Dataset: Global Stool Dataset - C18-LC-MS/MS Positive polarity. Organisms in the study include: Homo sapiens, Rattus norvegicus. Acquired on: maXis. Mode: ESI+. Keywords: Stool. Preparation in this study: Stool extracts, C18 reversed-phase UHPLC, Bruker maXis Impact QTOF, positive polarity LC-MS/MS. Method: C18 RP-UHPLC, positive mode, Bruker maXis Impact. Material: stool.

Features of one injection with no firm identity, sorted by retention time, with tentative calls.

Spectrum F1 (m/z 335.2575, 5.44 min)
strong (>30%): 93.0694 [C7H9+] 105.0704 [C8H9+] 107.0856 [C8H11+] 108.0900 109.1025 119.0873 121.0999 [C9H13+] 131.0864 [C10H11+] 133.1000 [C10H13+] 135.1168 [C10H15+] 145.1015 [C11H13+] 147.1183 149.1314 [C11H17+] 157.1003 [C12H13+] 159.1168 [C12H15+] 161.1334 [C12H17+] 173.1322 [C13H17+] 175.1141 175.1477 [C13H19+] 185.1325 187.1498 189.1279 [C13H17O+] 199.1478 213.1614 225.1617 239.1765 241.1899 255.2096 [C19H27+ (loss of C2H8O3)] 273.2224 [C19H29O+ (loss of C2H6O2)] 281.2264 [C21H29+ (loss of 3 H2O)] 299.2347 [C21H31O+ (loss of 2 H2O)] 317.2464 [C21H33O2+ (loss of H2O)]
medium (5-30%): 183.1172 [C14H15+] 191.1488 231.1753 [C16H23O+] 282.2242
Identity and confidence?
[M+H]+ of C21H34O3; a weak lead is 11-Keto-pregnanediol, CC(O)C1CCC2C3CCC4CC(O)CCC4(C)C3C(=O)CC12C or something close to it. Class: Steroids and steroid derivatives. Confidence 0.62.
Chance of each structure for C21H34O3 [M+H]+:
  11-Keto-pregnanediol, CC(O)C1CCC2C3CCC4CC(O)CCC4(C)C3C(=O)CC12C, p=10%
  other, p=90%

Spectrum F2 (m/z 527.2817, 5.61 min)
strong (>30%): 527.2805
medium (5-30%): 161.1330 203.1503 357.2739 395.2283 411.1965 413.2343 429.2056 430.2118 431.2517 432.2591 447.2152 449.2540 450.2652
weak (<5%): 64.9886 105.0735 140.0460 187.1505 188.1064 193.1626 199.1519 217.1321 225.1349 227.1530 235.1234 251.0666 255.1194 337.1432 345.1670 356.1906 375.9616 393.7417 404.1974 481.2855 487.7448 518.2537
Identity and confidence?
Small ions: 161.1330 C12H17+.

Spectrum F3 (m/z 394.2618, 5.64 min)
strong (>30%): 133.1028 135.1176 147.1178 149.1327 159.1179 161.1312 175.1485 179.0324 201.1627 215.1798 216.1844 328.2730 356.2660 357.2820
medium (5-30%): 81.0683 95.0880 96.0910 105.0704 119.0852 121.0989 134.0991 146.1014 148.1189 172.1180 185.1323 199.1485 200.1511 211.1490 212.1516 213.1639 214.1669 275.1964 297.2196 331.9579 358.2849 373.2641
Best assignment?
Neutral losses: HCl to 358.2849. Small ions: 149.1327 C11H17+, 135.1176 C10H15+, 119.0852 C9H11+, 105.0704 C8H9+.

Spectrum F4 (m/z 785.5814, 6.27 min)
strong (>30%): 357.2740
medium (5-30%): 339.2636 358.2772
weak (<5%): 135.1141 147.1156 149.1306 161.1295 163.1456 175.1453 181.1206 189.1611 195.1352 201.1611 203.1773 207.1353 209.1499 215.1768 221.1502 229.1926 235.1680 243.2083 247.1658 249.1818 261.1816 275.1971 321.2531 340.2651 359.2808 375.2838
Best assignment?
Best ion formula, uncertain: C48H79O8+. What was isolated is the M+2 isotope of that ion.

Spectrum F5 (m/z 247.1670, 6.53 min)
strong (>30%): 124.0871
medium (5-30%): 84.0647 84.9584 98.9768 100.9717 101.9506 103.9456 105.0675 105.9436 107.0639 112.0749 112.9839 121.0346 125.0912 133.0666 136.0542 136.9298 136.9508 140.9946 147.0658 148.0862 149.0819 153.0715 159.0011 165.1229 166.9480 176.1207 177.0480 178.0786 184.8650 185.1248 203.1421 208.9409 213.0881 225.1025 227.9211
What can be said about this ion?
Best ion formula, uncertain: C12H19N6+. The call may need more than this one scan. Much of the strong signal is not assigned to this ion.

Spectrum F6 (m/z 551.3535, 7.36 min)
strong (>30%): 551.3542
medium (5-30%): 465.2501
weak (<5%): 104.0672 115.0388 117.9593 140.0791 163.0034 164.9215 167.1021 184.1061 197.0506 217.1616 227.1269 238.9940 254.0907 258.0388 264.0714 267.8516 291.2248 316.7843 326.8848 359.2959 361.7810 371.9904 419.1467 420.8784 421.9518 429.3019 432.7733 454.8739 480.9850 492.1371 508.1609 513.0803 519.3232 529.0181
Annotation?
Neutral losses: CH4O to 519.3232. Small ions: 115.0388 C5H7O3+.

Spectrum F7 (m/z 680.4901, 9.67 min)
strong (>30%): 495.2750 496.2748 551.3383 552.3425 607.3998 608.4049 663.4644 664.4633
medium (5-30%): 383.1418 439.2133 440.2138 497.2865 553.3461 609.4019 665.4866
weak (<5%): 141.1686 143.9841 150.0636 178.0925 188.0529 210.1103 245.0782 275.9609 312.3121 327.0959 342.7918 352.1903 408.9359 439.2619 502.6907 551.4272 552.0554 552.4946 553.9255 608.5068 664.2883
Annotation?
Neutral losses: NH3 to 663.4644. Tentative formulas, best first: C35H70NO11+ (score 0.12, explains 75%).

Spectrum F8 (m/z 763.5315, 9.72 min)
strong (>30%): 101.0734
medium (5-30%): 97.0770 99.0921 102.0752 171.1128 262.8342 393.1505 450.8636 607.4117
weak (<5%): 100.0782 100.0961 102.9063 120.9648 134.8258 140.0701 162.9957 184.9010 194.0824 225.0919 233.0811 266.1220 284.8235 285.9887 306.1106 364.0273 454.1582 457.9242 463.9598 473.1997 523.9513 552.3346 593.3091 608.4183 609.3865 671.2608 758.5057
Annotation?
Small ions: 99.0921 C5H11N2+, 97.0770 C5H9N2+.

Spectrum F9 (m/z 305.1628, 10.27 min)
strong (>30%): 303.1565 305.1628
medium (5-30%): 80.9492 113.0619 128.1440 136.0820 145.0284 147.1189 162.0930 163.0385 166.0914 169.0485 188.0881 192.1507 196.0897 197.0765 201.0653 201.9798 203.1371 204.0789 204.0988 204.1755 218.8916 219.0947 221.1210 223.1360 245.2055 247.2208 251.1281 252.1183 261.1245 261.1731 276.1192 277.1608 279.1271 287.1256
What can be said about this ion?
Neutral losses: CO2 to 261.1731. Small ions: 128.1440 C8H18N+.
